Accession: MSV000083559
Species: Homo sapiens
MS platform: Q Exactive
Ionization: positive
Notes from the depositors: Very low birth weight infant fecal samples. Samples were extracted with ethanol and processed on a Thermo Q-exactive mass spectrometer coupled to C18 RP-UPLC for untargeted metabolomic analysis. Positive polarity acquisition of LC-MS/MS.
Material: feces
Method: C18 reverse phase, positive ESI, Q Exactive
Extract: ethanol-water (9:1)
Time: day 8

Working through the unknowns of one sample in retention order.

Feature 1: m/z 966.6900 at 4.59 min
57.070,32 C4H9+
59.050,10 C3H7O+
71.086,32 C5H11+
73.065,11 C4H9O+
85.101,22 C6H13+
87.044,20 C4H7O2+
89.060,100 C4H9O2+
117.091,16 C6H13O2+
131.070,5 C6H11O3+
133.086,50 C6H13O3+
177.112,12 C8H17O4+
447.348,4 C28H47O4+
ID: [M+NH4]+ of C47H96O18; a weak lead is CCCCCCCCCCCCCOCCOCCOCCOCCOCCOCCOCCOCCOCCOCCOCCOCCOCCOCCOCCOCCOCCO or something close to it.
Chance of each structure for C47H96O18 [M+NH4]+: CCCCCCCCCCCCCOCCOCCOCCOCCOCCOCCOCCOCCOCCOCCOCCOCCOCCOCCOCCOCCOCCO, p=0.28 | CC(C)CCCCCCCCCCOCCOCCOCCOCCOCCOCCOCCOCCOCCOCCOCCOCCOCCOCCOCCOCCOCCO, p=0.15 | not listed, p=0.57

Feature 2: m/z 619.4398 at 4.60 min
57.070,2 C4H9+
67.055,2 C5H7+
69.070,2 C5H9+
71.086,2 C5H11+
73.029,2 C3H5O2+
73.065,2 C4H9O+
81.070,4 C6H9+
83.086,2 C6H11+
85.101,1 C6H13+
87.044,4 C4H7O2+
89.060,17 C4H9O2+
90.063,2
93.070,3 C7H9+
95.085,3 C7H11+
107.085,2 C8H11+
109.102,1 C8H13+
121.101,2 C9H13+
126.022,3
131.070,2 C6H11O3+
133.086,10 C6H13O3+
134.090,1
135.117,1 C10H15+
140.069,1
177.113,3 C8H17O4+
305.246,3
306.251,2
341.306,2 C21H41O3+
619.439,100 C31H64NaO10+ (precursor)
ID: Ion C31H64NaO10+, likely [M+Na]+ of C31H64O10; structure open. Class: Organooxygen compounds. Another ion of the same compound would help confirm this.

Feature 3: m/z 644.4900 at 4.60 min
57.070,25 C4H9+
71.086,25 C5H11+
73.065,8 C4H9O+
85.101,19 C6H13+
87.044,9 C4H7O2+
89.060,100 C4H9O2+
90.063,5
97.101,4 C7H13+
117.091,8 C6H13O2+
133.086,49 C6H13O3+
177.112,15 C8H17O4+
257.247,5 C16H33O2+
ID: [M+NH4]+ of C32H66O11; a weak lead is CCCCCCCCCCCCOCCOCCOCCOCCOCCOCCOCCOCCOCCOCCO or something close to it.
Chance of each structure for C32H66O11 [M+NH4]+: CCCCCCCCCCCCOCCOCCOCCOCCOCCOCCOCCOCCOCCOCCO, p=0.54 | not listed, p=0.46
